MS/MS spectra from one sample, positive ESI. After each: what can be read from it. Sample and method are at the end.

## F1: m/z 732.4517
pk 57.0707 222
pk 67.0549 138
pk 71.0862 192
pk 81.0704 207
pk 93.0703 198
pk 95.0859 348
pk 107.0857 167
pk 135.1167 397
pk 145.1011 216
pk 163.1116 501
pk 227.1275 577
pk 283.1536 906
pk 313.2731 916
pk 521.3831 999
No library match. Ranked ion formulas (unconfirmed): C37H66NO13+ (score 0.60, explains 85%). If right, neutral C37H62O13, [M+NH4]+. Assuming C37H66NO13+: fragments: 521.3831 C31H53O6+, 313.2731 C19H37O3+, 283.1536 C15H23O5+, 227.1275 C12H19O4+, 163.1116 C11H15O+, 145.1011 C11H13+, 135.1167 C10H15+, 107.0857 C8H11+, 95.0859 C7H11+, 93.0703 C7H9+, 81.0704 C6H9+, 71.0862 C5H11+, 67.0549 C5H7+, 57.0707 C4H9+. Energy setting: 27.5.

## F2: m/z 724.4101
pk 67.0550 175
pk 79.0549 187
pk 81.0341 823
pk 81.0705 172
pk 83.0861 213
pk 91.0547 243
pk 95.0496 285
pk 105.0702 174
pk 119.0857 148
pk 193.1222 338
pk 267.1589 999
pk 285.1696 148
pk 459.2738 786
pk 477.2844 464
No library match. Formula: undetermined. Small ions: 119.0857 C9H11+, 105.0702 C8H9+, 95.0496 C6H7O+, 91.0547 C7H7+, 83.0861 C6H11+, 81.0705 C6H9+, 81.0341 C5H5O+. Possible markers: 91.0547 (benzyl or tropylium). Energy setting: 27.5.

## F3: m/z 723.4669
pk 55.0550 214 <C4H7+>
pk 67.0550 753 <C5H7+>
pk 71.0498 236 <C4H7O+>
pk 79.0548 387 <C6H7+>
pk 81.0341 244 <C5H5O+>
pk 81.0704 999 <C6H9+>
pk 91.0547 351 <C7H7+>
pk 93.0703 447 <C7H9+>
pk 95.0860 370 <C7H11+>
pk 105.0702 226 <C8H9+>
pk 107.0858 250 <C8H11+>
pk 335.2577 319 <C21H35O3+>
pk 503.3725 410 <C31H51O5+>
pk 561.4146 489 <C34H57O6+ (C6H10O5 lost)>
Best ion formula, uncertain: C40H67O11+. Estimated probability 0.56. Energy setting: 27.5.

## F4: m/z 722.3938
pk 67.0549 132 <C5H7+>
pk 79.0548 132 <C6H7+>
pk 81.0340 330 <C5H5O+>
pk 81.0704 146 <C6H9+>
pk 83.0860 115 <C6H11+>
pk 91.0546 133 <C7H7+>
pk 93.0702 134 <C7H9+>
pk 95.0495 121 <C6H7O+>
pk 267.1586 219 <C15H23O4+>
pk 283.1534 161 <C15H23O5+>
pk 383.2207 130
pk 457.2577 233
pk 475.2684 999
pk 493.2787 122
Best ion formula, uncertain: C34H60NO15+. Estimated probability 0.63. Energy setting: 27.5.

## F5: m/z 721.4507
pk 67.0549 836 <C5H7+>
pk 79.0548 569 <C6H7+>
pk 81.0341 564 <C5H5O+>
pk 81.0704 999 <C6H9+>
pk 91.0547 683 <C7H7+>
pk 93.0703 555 <C7H9+>
pk 95.0859 404 <C7H11+>
pk 105.0701 643 <C8H9+>
pk 107.0857 364 <C8H11+>
pk 119.0856 467 <C9H11+>
pk 131.0855 335 <C10H11+>
pk 133.1011 420 <C10H13+>
pk 503.3724 575 <C31H51O5+>
pk 541.3516 371 <C33H49O6+ (C7H16O5 lost)>
Best ion formula, uncertain: C40H65O11+. Estimated probability 0.56. Energy setting: 27.5.

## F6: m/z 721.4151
pk 67.0550 811 <C5H7+>
pk 79.0548 726 <C6H7+>
pk 81.0341 999 <C5H5O+>
pk 81.0705 723 <C6H9+>
pk 91.0547 680 <C7H7+>
pk 93.0703 610 <C7H9+>
pk 95.0496 470 <C6H7O+>
pk 105.0702 639 <C8H9+>
pk 107.0857 452 <C8H11+>
pk 119.0856 485 <C9H11+>
pk 275.2003 810 <C18H27O2+>
pk 349.2372 502 <C21H33O4+>
pk 541.3523 775 <C33H49O6+ (C6H12O6 lost)>
pk 559.3622 567 <C33H51O7+ (C6H10O5 lost)>
C39H61O12+; most likely C39H60O12 as [M+H]+. No structure assigned. Estimated probability 0.75. Energy setting: 27.5.

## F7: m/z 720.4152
pk 67.0549 151 <C5H7+>
pk 79.0548 229 <C6H7+>
pk 81.0340 314 <C5H5O+>
pk 81.0704 141 <C6H9+>
pk 91.0546 190 <C7H7+>
pk 93.0703 214 <C7H9+>
pk 95.0495 141 <C6H7O+>
pk 95.0859 91 <C7H11+>
pk 105.0701 156 <C8H9+>
pk 119.0856 112 <C9H11+>
pk 147.1165 151 <C11H15+>
pk 267.1587 318 <C15H23O4+>
pk 281.1743 335 <C16H25O4+>
pk 473.2893 999
Best ion formula, uncertain: C35H62NO14+. Estimated probability 0.81. Energy setting: 27.5.

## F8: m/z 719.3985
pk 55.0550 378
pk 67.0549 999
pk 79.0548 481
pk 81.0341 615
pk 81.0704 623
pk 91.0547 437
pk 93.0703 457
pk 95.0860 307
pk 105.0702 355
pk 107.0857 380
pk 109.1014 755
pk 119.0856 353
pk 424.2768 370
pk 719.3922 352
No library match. Formula: undetermined. Small ions: 119.0856 C9H11+, 109.1014 C8H13+, 107.0857 C8H11+, 105.0702 C8H9+, 95.0860 C7H11+, 93.0703 C7H9+, 91.0547 C7H7+, 81.0704 C6H9+, 81.0341 C5H5O+, 79.0548 C6H7+. Possible markers: 91.0547 (benzyl or tropylium). Energy setting: 27.5.

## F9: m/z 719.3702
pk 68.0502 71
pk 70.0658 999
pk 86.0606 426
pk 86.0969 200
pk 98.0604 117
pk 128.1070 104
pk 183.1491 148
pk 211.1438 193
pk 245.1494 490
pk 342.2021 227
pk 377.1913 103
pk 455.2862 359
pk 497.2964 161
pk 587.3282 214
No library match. Formula: undetermined. Neutral losses: C5H8O4 to 587.3282. Small ions: 128.1070 C7H14NO+, 98.0604 C5H8NO+, 86.0969 C5H12N+, 86.0606 C4H8NO+. Possible markers: 86.0969 (leucine or isoleucine immonium). Energy setting: 27.5.

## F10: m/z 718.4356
pk 67.0549 999 <C5H7+>
pk 79.0548 241 <C6H7+>
pk 81.0704 395 <C6H9+>
pk 91.0546 221 <C7H7+>
pk 93.0703 239 <C7H9+>
pk 107.0857 230 <C8H11+>
pk 109.1014 833 <C8H13+>
pk 173.1173 217 <C9H17O3+>
pk 227.1273 213 <C12H19O4+>
pk 229.1431 747 <C12H21O4+>
pk 275.2000 249 <C18H27O2+>
pk 349.2367 276 <C21H33O4+>
pk 423.2736 513 <C24H39O6+>
pk 503.3359 454
C36H64NO13+; most likely C36H60O13 as [M+NH4]+. No structure assigned. Estimated probability 0.77. Energy setting: 27.5.

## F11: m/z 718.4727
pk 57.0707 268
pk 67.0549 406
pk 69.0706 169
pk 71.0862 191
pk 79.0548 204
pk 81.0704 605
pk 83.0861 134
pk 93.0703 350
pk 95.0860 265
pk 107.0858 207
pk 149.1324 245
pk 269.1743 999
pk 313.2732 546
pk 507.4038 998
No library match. Ranked ion formulas (unconfirmed): C37H68NO12+ (score 0.55, explains 74%). If right, neutral C37H64O12, [M+NH4]+. Assuming C37H68NO12+: peaks explained: 507.4038 C31H55O5+, 313.2732 C19H37O3+, 269.1743 C15H25O4+, 149.1324 C11H17+, 107.0858 C8H11+, 95.0860 C7H11+, 93.0703 C7H9+, 83.0861 C6H11+, 81.0704 C6H9+, 79.0548 C6H7+, 71.0862 C5H11+, 69.0706 C5H9+, 67.0549 C5H7+, 57.0707 C4H9+. Energy setting: 27.5.

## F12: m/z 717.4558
pk 69.0342 109 <C4H5O+>
pk 71.0498 571 <C4H7O+>
pk 85.0289 999 <C4H5O2+>
pk 91.0546 192 <C7H7+>
pk 97.0288 122 <C5H5O2+>
pk 105.0701 116 <C8H9+>
pk 107.0857 678 <C8H11+>
pk 109.0650 210 <C7H9O+>
pk 109.1014 160 <C8H13+>
pk 121.0648 280 <C8H9O+>
pk 121.1012 121 <C9H13+>
pk 129.0545 261 <C6H9O3+>
pk 149.0959 618 <C10H13O+>
pk 717.4561 536 <C41H65O10+ (precursor)>
Best ion formula, uncertain: C41H65O10+. Estimated probability 0.86. Energy setting: 27.5.

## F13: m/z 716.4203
pk 55.0550 162 <C4H7+>
pk 67.0549 729 <C5H7+>
pk 69.0706 183 <C5H9+>
pk 79.0548 139 <C6H7+>
pk 81.0704 197 <C6H9+>
pk 91.0546 138 <C7H7+>
pk 93.0703 143 <C7H9+>
pk 109.1014 582 <C8H13+>
pk 173.1172 168 <C9H17O3+>
pk 223.1325 139 <C13H19O3+>
pk 229.1431 626 <C12H21O4+>
pk 291.1949 728 <C18H27O3+>
pk 365.2317 375 <C21H33O5+>
pk 519.3310 999 <C30H47O7+ (C6H15NO6 lost)>
Best ion formula, uncertain: C36H62NO13+. Estimated probability 0.63. Energy setting: 27.5.

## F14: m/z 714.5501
pk 67.0549 118 <C5H7+>
pk 69.0706 89 <C5H9+>
pk 79.0548 104 <C6H7+>
pk 81.0704 105 <C6H9+>
pk 82.0657 79 <C5H8N+>
pk 91.0546 88 <C7H7+>
pk 93.0703 100 <C7H9+>
pk 94.0655 198 <C6H8N+>
pk 95.0733 79
pk 95.0859 87 <C7H11+>
pk 250.2526 76 <C17H32N+>
pk 262.2525 999 <C18H32N+>
pk 516.4769 308 <C34H62NO2+ (C6H14O7 lost)>
pk 534.4874 207 <C34H64NO3+ (C6H12O6 lost)>
Tentatively the lipid HexCer 34:2;O3 (C40H75NO9, [M+H]+). Estimated probability 0.60. Energy setting: 27.5.

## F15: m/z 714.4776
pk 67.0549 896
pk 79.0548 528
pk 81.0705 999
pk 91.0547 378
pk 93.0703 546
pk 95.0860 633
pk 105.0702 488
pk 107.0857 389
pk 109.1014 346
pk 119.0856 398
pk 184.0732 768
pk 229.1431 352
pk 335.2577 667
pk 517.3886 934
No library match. Formula: undetermined. Small ions: 119.0856 C9H11+, 109.1014 C8H13+, 107.0857 C8H11+, 105.0702 C8H9+, 95.0860 C7H11+, 93.0703 C7H9+, 91.0547 C7H7+, 81.0705 C6H9+, 79.0548 C6H7+. Possible markers: 91.0547 (benzyl or tropylium). Energy setting: 27.5.

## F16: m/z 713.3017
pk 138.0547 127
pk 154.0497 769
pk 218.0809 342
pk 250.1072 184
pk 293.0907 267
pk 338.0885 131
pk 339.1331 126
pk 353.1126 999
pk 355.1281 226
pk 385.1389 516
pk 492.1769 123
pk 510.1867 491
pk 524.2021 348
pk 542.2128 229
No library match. Formula: undetermined. Small ions: 154.0497 C7H8NO3+, 138.0547 C7H8NO2+. Energy setting: 27.5.

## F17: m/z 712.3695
pk 105.0702 23
pk 120.0809 84 <C8H10N+>
pk 133.0885 71
pk 148.1118 999 <C10H14N+>
pk 149.1154 23
pk 220.0964 39
pk 249.1230 24
pk 261.1960 65 <C16H25N2O+>
pk 289.1906 85 <C17H25N2O2+>
pk 396.1911 22
pk 424.1861 146 <C23H26N3O5+>
Best ion formula, uncertain: C40H50N5O7+. Class: Carboxylic acids and derivatives. Estimated probability 0.81. Energy setting: 27.5.

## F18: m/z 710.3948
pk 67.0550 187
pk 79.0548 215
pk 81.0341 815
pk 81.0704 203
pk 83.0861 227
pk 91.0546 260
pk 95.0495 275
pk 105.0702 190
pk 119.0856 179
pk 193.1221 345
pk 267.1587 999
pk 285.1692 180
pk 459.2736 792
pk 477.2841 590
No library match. Formula: undetermined. Small ions: 119.0856 C9H11+, 105.0702 C8H9+, 95.0495 C6H7O+, 91.0546 C7H7+, 83.0861 C6H11+, 81.0704 C6H9+, 81.0341 C5H5O+, 79.0548 C6H7+. Possible markers: 91.0546 (benzyl or tropylium). Energy setting: 27.5.

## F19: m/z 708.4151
pk 67.0549 221 <C5H7+>
pk 79.0548 138 <C6H7+>
pk 81.0340 363 <C5H5O+>
pk 81.0704 293 <C6H9+>
pk 83.0860 123 <C6H11+>
pk 91.0547 113 <C7H7+>
pk 93.0703 213 <C7H9+>
pk 95.0495 117 <C6H7O+>
pk 107.0858 123 <C8H11+>
pk 149.1323 133 <C11H17+>
pk 193.1220 111 <C12H17O2+>
pk 267.1587 430 <C15H23O4+>
pk 269.1743 483 <C15H25O4+>
pk 461.2892 999
Best ion formula, uncertain: C34H62NO14+. Estimated probability 0.77. Energy setting: 27.5.

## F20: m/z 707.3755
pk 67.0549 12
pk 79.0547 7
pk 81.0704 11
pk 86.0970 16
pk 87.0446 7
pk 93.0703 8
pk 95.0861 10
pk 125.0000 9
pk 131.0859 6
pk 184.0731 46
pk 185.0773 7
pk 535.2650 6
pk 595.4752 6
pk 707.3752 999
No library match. Formula: undetermined. Small ions: 131.0859 C10H11+, 95.0861 C7H11+, 93.0703 C7H9+, 87.0446 C4H7O2+, 86.0970 C5H12N+, 81.0704 C6H9+, 79.0547 C6H7+. Energy setting: 27.5.

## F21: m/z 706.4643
pk 60.0815 64 <C3H10N+>
pk 71.0736 30
pk 86.0969 310 <C5H12N+>
pk 98.9844 26
pk 104.1072 24
pk 124.9998 200 <C2H6O4P+>
pk 184.0731 999 <C5H15NO4P+>
pk 706.4684 87 <C36H69NO10P+ (precursor)>
Ion formula C36H69NO10P+; adduct and structure open. Class: Glycerophospholipids. Estimated probability 0.98. Energy setting: 27.5.

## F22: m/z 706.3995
pk 67.0549 196 <C5H7+>
pk 79.0548 199 <C6H7+>
pk 81.0340 797 <C5H5O+>
pk 81.0704 196 <C6H9+>
pk 83.0861 236 <C6H11+>
pk 91.0547 243 <C7H7+>
pk 95.0495 257 <C6H7O+>
pk 105.0701 192 <C8H9+>
pk 119.0857 183 <C9H11+>
pk 193.1222 347 <C12H17O2+>
pk 211.1324 170 <C12H19O3+>
pk 267.1587 999 <C15H23O4+>
pk 459.2737 708
pk 477.2844 470
C34H60NO14+; most likely C34H56O14 as [M+NH4]+. No structure assigned. Estimated probability 0.78. Energy setting: 27.5.

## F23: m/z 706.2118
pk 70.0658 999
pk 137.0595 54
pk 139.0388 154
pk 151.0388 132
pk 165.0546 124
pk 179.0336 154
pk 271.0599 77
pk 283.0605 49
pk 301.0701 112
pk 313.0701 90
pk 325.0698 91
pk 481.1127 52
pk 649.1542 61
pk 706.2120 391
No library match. Formula: undetermined. Small ions: 151.0388 C8H7O3+, 139.0388 C7H7O3+. Energy setting: 27.5.

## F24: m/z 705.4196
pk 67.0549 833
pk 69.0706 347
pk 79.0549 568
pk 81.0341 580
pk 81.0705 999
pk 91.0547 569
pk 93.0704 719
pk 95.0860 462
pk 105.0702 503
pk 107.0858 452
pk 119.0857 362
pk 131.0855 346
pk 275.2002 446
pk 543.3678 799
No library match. Formula: undetermined. Neutral losses: C6H10O5 to 543.3678. Small ions: 131.0855 C10H11+, 119.0857 C9H11+, 107.0858 C8H11+, 105.0702 C8H9+, 95.0860 C7H11+, 93.0704 C7H9+, 91.0547 C7H7+, 81.0705 C6H9+, 81.0341 C5H5O+. Possible markers: 91.0547 (benzyl or tropylium). Energy setting: 27.5.

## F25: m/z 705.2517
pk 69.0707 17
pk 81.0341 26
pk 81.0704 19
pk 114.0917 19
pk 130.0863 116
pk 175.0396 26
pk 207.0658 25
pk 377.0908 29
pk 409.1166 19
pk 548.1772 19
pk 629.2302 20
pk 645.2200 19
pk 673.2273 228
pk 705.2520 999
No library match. Formula: undetermined. Neutral losses: CH4O to 673.2273. Small ions: 130.0863 C6H12NO2+, 114.0917 C6H12NO+, 81.0704 C6H9+, 81.0341 C5H5O+. Energy setting: 27.5.

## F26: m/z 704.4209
pk 67.0549 380 <C5H7+>
pk 71.0498 133 <C4H7O+>
pk 79.0548 312 <C6H7+>
pk 81.0704 481 <C6H9+>
pk 91.0547 279 <C7H7+>
pk 93.0703 311 <C7H9+>
pk 95.0859 150 <C7H11+>
pk 105.0701 198 <C8H9+>
pk 107.0857 138 <C8H11+>
pk 133.1011 128 <C10H13+>
pk 147.1166 150 <C11H15+>
pk 449.2893 223 <C26H41O6+>
pk 475.3049 999
pk 507.3315 196 <C29H47O7+ (C6H15NO6 lost)>
Ion formula C35H62NO13+; adduct and structure open. Estimated probability 0.93. Energy setting: 27.5.

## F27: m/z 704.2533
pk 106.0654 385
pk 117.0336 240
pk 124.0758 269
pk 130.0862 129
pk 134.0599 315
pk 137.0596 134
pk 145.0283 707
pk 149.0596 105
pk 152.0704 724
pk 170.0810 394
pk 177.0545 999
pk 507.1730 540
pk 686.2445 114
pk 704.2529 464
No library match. Ranked ion formulas (unconfirmed): C34H42NO15+ (score 0.81, explains 97%). Assuming C34H42NO15+: assigned ions: 686.2445 C34H40NO14+, 507.1730 C21H31O14+, 177.0545 C10H9O3+, 170.0810 C8H12NO3+, 152.0704 C8H10NO2+, 149.0596 C9H9O2+, 145.0283 C9H5O2+, 137.0596 C8H9O2+, 134.0599 C8H8NO+, 130.0862 C6H12NO2+, 124.0758 C7H10NO+, 117.0336 C8H5O+, 106.0654 C7H8N+. Neutral losses: H2O to 686.2445. Energy setting: 27.5.

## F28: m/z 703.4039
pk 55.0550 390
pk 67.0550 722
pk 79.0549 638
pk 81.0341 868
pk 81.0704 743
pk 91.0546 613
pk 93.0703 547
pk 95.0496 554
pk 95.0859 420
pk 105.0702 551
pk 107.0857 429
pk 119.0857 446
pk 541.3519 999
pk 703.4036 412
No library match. Ranked ion formulas (unconfirmed): C39H59O11+ (score 0.84, explains 80%). If right, neutral C39H58O11, [M+H]+. Assuming C39H59O11+: peaks explained: 541.3519 C33H49O6+, 119.0857 C9H11+, 107.0857 C8H11+, 105.0702 C8H9+, 95.0859 C7H11+, 95.0496 C6H7O+, 93.0703 C7H9+, 91.0546 C7H7+, 81.0704 C6H9+, 81.0341 C5H5O+, 79.0549 C6H7+, 67.0550 C5H7+, 55.0550 C4H7+. Neutral losses: C6H10O5 to 541.3519. Energy setting: 27.5.

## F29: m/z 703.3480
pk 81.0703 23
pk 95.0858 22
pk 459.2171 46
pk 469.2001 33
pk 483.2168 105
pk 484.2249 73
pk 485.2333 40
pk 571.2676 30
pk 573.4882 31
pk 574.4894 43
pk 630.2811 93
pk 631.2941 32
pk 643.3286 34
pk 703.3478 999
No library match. Ranked ion formulas (unconfirmed): C41H51O10+ (score 0.11, explains 73%). Neutral losses: C2H4O2 to 643.3286. Small ions: 95.0858 C7H11+, 81.0703 C6H9+. Energy setting: 27.5.

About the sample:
Study organism: Ziziphus jujuba
Instrument: Q Exactive
Dataset: Reference metabolome of Ziziphus jujuba, several tissues, redundant spectra removed
